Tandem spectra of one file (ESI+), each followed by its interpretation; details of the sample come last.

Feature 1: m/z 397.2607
strong (>30%): 107.0700 [C4H11O3+]
medium (5-30%): 89.0591 [C4H9O2+] 187.0261 [C4H11O6S+] 317.3023 [C19H41O3+ (SO3 lost)]
weak (<5%): 108.0737 318.3075 397.2572 [C19H41O6S+ (precursor)]
Tentatively 2-(2-pentadecoxyethoxy)ethyl hydrogen sulfate, CCCCCCCCCCCCCCCOCCOCCOS(=O)(=O)O or a related isomer (C19H40O6S, [M+H]+). tR 7.0 min.
Chance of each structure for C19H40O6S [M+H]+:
2-(2-pentadecoxyethoxy)ethyl hydrogen sulfate, CCCCCCCCCCCCCCCOCCOCCOS(=O)(=O)O 0.62
not listed 0.38

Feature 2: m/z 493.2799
strong (>30%): 413.3221 [C22H46NaO5+ (SO3 lost)]
medium (5-30%): 414.3252 493.2772 [C22H46NaO8S+ (precursor)]
weak (<5%): 133.0860
[M+Na]+ of C22H46O8S; probably CCCCCCCCCCCCCCOCCOCCOCCOCCOS(=O)(=O)O or a near isomer. Likely class: Organic sulfuric acids and derivatives. tR 6.6 min.
Chance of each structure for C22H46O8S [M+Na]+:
CCCCCCCCCCCCCCOCCOCCOCCOCCOS(=O)(=O)O 0.74
not listed 0.26

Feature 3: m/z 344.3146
strong (>30%): 106.0857 [C4H12NO2+] 344.3160 [C20H42NO3+ (precursor)]
medium (5-30%): 240.2343 283.2595 284.2699
weak (<5%): 88.0704 89.0562 97.0990 105.0344 107.0940 109.0971 120.1004 [C5H14NO2+] 185.1184 [C10H17O3+] 239.2421 301.2200 324.2819 326.3087 342.2843
Ion C20H42NO3+, likely [M+H]+ of C20H41NO3; structure open. Likely class: Fatty Acyls. tR 6.6 min.
Chance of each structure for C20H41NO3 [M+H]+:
N,N-bis(2-hydroxyethyl)hexadecanamide, CCCCCCCCCCCCCCCC(=O)N(CCO)CCO 0.11
not listed 0.89

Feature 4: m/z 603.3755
strong (>30%): 523.4186 [C28H59O8+ (SO3 lost)]
medium (5-30%): 89.0572 133.0846 [C6H13O3+] 177.1112 [C8H17O4+] 327.2002 329.3062 [C20H41O3+] 524.4213
weak (<5%): 221.1372 285.2793 [C18H37O2+] 525.4153
Tentatively CCCCCCCCCCCCCCOCCOCCOCCOCCOCCOCCOCCOS(=O)(=O)O or a related isomer (C28H58O11S, [M+H]+). Likely class: Organic sulfuric acids and derivatives. tR 6.9 min.
Chance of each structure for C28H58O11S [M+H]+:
CCCCCCCCCCCCCCOCCOCCOCCOCCOCCOCCOCCOS(=O)(=O)O 0.52
not listed 0.48

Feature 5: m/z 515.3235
strong (>30%): 435.3670 [C24H51O6+ (SO3 lost)] 436.3714
medium (5-30%): 133.0856 [C6H13O3+] 239.1485 [C10H23O6+] 513.3541
weak (<5%): 89.0590 177.1124 [C8H17O4+] 285.2787
Tentatively CCCCCCCCCCCCCCOCCOCCOCCOCCOCCOS(=O)(=O)O or a related isomer (C24H50O9S, [M+H]+). Likely class: Organic sulfuric acids and derivatives. tR 6.8 min.
Chance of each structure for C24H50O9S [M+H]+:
CCCCCCCCCCCCCCOCCOCCOCCOCCOCCOS(=O)(=O)O 0.62
not listed 0.38

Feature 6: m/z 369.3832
strong (>30%): 324.3246 [C21H42NO+ (C2H7N lost)] 369.3836 [C23H49N2O+ (precursor)]
medium (5-30%): 106.0857 309.2767 325.3246
weak (<5%): 88.0778 268.2639 [C17H34NO+] 326.3409 352.3227
Ion formula probably C23H49N2O+. tR 6.8 min.
Chance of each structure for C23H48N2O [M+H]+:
Stearamidopropyl dimethylamine, CCCCCCCCCCCCCCCCCC(=O)NCCCN(C)C 0.33
N-[3-(dimethylamino)propyl]-16-methylheptadecanamide, CC(C)CCCCCCCCCCCCCCC(=O)NCCCN(C)C 0.16
N-[1-(dimethylamino)propan-2-yl]octadecanamide, CCCCCCCCCCCCCCCCCC(=O)NC(C)CN(C)C 0.03
not listed 0.48

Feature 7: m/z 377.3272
strong (>30%): 133.0859 195.1225 [C8H19O5+] 377.3256 [C21H45O5+ (precursor)]
medium (5-30%): 89.0613 107.0685 151.0973 [C6H15O4+] 177.1150 196.1248 271.2632 [C17H35O2+]
weak (<5%): 111.1168 [C8H15+] 127.1474 [C9H19+] 181.1838 183.2147 228.2443 257.2272 295.2664 333.3087 337.9642
Tentatively 2-[2-[2-(2-tridecoxyethoxy)ethoxy]ethoxy]ethanol, CCCCCCCCCCCCCOCCOCCOCCOCCO or a related isomer (C21H44O5, [M+H]+). Likely class: Organooxygen compounds. tR 7.0 min.
Chance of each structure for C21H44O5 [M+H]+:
2-[2-[2-(2-tridecoxyethoxy)ethoxy]ethoxy]ethanol, CCCCCCCCCCCCCOCCOCCOCCOCCO 0.53
not listed 0.47

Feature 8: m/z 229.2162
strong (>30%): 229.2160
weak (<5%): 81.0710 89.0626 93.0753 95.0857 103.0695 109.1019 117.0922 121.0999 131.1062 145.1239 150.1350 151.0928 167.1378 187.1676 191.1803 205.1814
Ion C14H29O2+, likely [M+H]+ of C14H28O2; structure open. tR 7.0 min.

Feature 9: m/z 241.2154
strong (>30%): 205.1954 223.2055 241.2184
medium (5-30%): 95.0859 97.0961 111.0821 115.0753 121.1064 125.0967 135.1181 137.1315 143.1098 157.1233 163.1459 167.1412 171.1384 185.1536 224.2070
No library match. Formula candidates: C15H29O2+, score 0.91. Top candidate: [M+H]+ of C15H28O2. Under C15H29O2+: main product ions: 223.2055 C15H27O+, 205.1954 C15H25+, 185.1536 C11H21O2+, 171.1384 C10H19O2+, 157.1233 C9H17O2+, 137.1315 C10H17+, 125.0967 C8H13O+, 115.0753 C6H11O2+, 95.0859 C7H11+. Neutral losses: H2O to 223.2055, 2 H2O to 205.1954, C4H8 to 185.1536. tR 6.9 min.

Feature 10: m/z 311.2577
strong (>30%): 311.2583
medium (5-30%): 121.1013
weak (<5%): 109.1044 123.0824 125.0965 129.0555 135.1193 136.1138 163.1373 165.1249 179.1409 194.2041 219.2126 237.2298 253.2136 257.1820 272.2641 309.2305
Ion C19H35O3+, likely [M+H]+ of C19H34O3; structure open. tR 6.7 min.

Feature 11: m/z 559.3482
strong (>30%): 479.3922 [C26H55O7+ (SO3 lost)]
medium (5-30%): 133.0870 [C6H13O3+] 177.1128 [C8H17O4+] 283.1742 285.2787 [C18H37O2+] 329.3041 [C20H41O3+] 480.3969
weak (<5%): 197.2244 481.4005
Tentatively CCCCCCCCCCCCCCOCCOCCOCCOCCOCCOCCOS(=O)(=O)O or a related isomer (C26H54O10S, [M+H]+). Likely class: Organic sulfuric acids and derivatives. tR 6.8 min.
Chance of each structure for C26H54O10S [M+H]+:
CCCCCCCCCCCCCCOCCOCCOCCOCCOCCOCCOS(=O)(=O)O 0.52
not listed 0.48

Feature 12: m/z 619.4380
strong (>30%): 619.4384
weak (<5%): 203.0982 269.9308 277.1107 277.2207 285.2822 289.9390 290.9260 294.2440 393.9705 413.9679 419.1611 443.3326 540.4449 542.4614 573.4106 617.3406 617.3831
Composition C31H64NaO10+; not identified further. This ion alone may not settle the call. tR 7.0 min.

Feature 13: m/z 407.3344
strong (>30%): 239.1483 [C10H23O6+] 407.3354 [C22H47O6+ (precursor)]
medium (5-30%): 89.0579 133.0851 151.0960 [C6H15O4+] 169.1931 177.1126 257.2441
weak (<5%): 97.1023 [C7H13+] 113.1318 [C8H17+] 134.0867 213.2188 221.1447 240.1571 301.2618 345.3098 391.3473 392.3480
[M+H]+ of C22H46O6; probably Laureth-5, CCCCCCCCCCCCOCCOCCOCCOCCOCCO or a near isomer. Likely class: Organooxygen compounds. This scan alone may not settle the call. tR 6.7 min.
Chance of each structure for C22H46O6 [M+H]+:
Laureth-5, CCCCCCCCCCCCOCCOCCOCCOCCOCCO 0.38
not listed 0.62

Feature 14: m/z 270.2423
strong (>30%): 211.2061 [C14H27O+ (C2H5NO lost)] 229.2174 [C14H29O2+ (C2H3N lost)]
medium (5-30%): 95.0862 [C7H11+] 103.0742 [C5H11O2+] 109.1017 [C8H13+] 230.2208 247.2231
weak (<5%): 83.0868 89.0601 161.1300 212.2079
Ion formula probably C16H32NO2+. tR 7.0 min.

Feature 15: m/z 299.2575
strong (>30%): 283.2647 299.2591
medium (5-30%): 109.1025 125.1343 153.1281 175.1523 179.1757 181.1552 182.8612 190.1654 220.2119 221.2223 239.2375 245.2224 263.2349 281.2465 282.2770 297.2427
Composition C18H35O3+; not identified further. tR 6.8 min.

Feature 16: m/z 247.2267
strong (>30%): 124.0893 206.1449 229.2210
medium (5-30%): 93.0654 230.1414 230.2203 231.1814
Ion formula probably C14H31O3+. This scan alone may not settle the call. tR 7.0 min.

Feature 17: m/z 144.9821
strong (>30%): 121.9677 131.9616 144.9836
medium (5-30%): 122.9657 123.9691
Reads as inorganic or metal-containing ion. tR 6.7 min.

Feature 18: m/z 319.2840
strong (>30%): 89.0593 133.0851 151.0969 [C6H15O4+] 319.2848 [C18H39O4+ (precursor)]
medium (5-30%): 85.1000 [C6H13+] 90.0637 97.0998 [C7H13+] 107.0709 [C4H11O3+] 108.0731 111.1196 134.0885 153.0883 213.2188 213.2291 225.2277 257.2509 299.2551 300.2556
Ion C18H39O4+, likely [M+H]+ of C18H38O4; structure open. This scan alone may not settle the call. tR 6.7 min.

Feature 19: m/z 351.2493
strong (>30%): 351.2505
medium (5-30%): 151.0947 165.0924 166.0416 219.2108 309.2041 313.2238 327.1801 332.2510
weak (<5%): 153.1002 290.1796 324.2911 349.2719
Ion formula probably C19H36NaO4+. This ion alone may not settle the call. tR 6.8 min.

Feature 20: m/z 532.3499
strong (>30%): 391.3433 [C22H47O5+] 435.3669 [C24H51O6+ (H3NO3S lost)] 452.3947
medium (5-30%): 89.0578 133.0850 [C6H13O3+] 177.1098 195.1203 [C12H19S+] 239.1470 392.3471 436.3704 453.3959 454.3981
weak (<5%): 152.0980 196.1304 241.2547 285.2767 457.3521 532.3559 [C24H54NO9S+ (precursor)]
Ion formula probably C24H54NO9S+. tR 6.8 min.

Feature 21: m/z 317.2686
strong (>30%): 225.2199 [C15H29O+ (C3H8O3 lost)] 299.2575 [C18H35O3+ (H2O lost)]
medium (5-30%): 83.0862 [C6H11+] 95.0868 109.0988 111.1161 [C8H15+] 125.1295 137.1307 151.1473 [C11H19+] 207.2129 226.2223 243.2333 [C15H31O2+ (C3H6O2 lost)] 300.2592
weak (<5%): 97.0983 150.0624
Tentatively the lipid MG 15:0 (C18H36O4, [M+H]+). This scan alone may not settle the call. tR 6.8 min.

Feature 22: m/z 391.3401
strong (>30%): 133.0850 195.1229 [C8H19O5+] 391.3414 [C22H47O5+ (precursor)]
medium (5-30%): 85.0996 89.0604 107.0679 155.1716 161.1347 177.1116 197.2289 285.2885 295.2539 299.1449 319.1511 373.1766 389.2965 389.3396
weak (<5%): 238.2297
Ion formula probably C22H47O5+. tR 6.7 min.
Chance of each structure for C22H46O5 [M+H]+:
2-[2-[2-(2-tetradecoxyethoxy)ethoxy]ethoxy]ethanol, CCCCCCCCCCCCCCOCCOCCOCCOCCO 0.38
2-[2-[2-(2-tetradecan-6-yloxyethoxy)ethoxy]ethoxy]ethanol, CCCCCCCCC(CCCCC)OCCOCCOCCOCCO 0.06
2-[2-[2-(2-tetradecan-7-yloxyethoxy)ethoxy]ethoxy]ethanol, CCCCCCCC(CCCCCC)OCCOCCOCCOCCO 0.03
not listed 0.53

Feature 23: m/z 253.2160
strong (>30%): 137.1307 217.1942 [C16H25+ (2 H2O lost)] 235.2052 [C16H27O+ (H2O lost)]
medium (5-30%): 83.0874 95.0854 [C7H11+] 105.0723 109.0654 [C7H9O+] 111.1159 [C8H15+] 125.0989 125.1374 126.1358 141.0981 167.1775 189.1625 [C14H21+ (C2H8O2 lost)] 218.2062 235.1665 236.2141 237.2294
Ion C16H29O2+, likely [M+H]+ of C16H28O2; structure open. tR 6.8 min.
Chance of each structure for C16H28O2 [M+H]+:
12-pentyl-1-oxacyclododec-7-en-2-one, CCCCCC1CCCC=CCCCCC(=O)O1 0.18
3-methylidene-5-undecyloxolan-2-one, C=C1CC(CCCCCCCCCCC)OC1=O 0.05
not listed 0.77

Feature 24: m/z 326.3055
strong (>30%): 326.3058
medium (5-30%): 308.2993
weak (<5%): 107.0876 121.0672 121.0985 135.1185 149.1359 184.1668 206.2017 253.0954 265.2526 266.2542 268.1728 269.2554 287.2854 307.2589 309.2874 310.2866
Composition C20H40NO2+; not identified further. tR 7.0 min.

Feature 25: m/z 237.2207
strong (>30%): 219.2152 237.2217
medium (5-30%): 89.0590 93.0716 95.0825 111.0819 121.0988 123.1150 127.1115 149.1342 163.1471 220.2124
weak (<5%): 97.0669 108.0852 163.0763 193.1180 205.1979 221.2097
Composition C16H29O+; not identified further. tR 6.8 min.

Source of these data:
Species: Homo sapiens
Acquired on: maXis
Preparation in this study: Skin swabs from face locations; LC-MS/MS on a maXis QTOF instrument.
This injection: material: facial skin swab; treatment: Colgate facial cleanser; time: day 14, 4 hours after use
Study: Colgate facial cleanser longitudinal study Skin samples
